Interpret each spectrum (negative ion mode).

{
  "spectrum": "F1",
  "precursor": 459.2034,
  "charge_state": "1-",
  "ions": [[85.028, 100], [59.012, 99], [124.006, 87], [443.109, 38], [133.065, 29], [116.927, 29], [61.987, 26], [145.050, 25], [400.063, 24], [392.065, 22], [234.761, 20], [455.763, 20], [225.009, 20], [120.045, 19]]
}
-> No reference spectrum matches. Ranked ion formulas (unconfirmed): C23H31N4O4S- (59% of fragment height). Small ions: 59.012 C2H3O2-. Eluted at 13.6 min. CE 30.

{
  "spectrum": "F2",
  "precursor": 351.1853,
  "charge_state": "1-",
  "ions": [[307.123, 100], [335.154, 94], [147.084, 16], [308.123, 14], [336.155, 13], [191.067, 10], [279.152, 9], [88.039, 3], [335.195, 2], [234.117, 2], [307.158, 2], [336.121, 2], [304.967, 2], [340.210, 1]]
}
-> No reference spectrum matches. Ranked ion formulas (unconfirmed): C17H27N4O2S- (71% of fragment height). Eluted at 13.7 min. CE 30.

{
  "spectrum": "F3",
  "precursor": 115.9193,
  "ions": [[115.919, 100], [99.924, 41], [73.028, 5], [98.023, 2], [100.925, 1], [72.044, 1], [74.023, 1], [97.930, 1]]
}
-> Reads as inorganic or metal-containing ion. (p = 0.80). Eluted at 13.7 min. CE 30.

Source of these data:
Sample origin: Mus musculus
Instrument: Thermo Q Exactive Orbitrap
Preparation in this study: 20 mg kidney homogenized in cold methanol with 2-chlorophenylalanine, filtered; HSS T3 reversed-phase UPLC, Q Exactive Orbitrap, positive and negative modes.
Time: day 21 after surgery
Treatment: unilateral ischemia-reperfusion (UIR)
Method: negative mode
Strain: C57BL/6
Material: kidney
Title: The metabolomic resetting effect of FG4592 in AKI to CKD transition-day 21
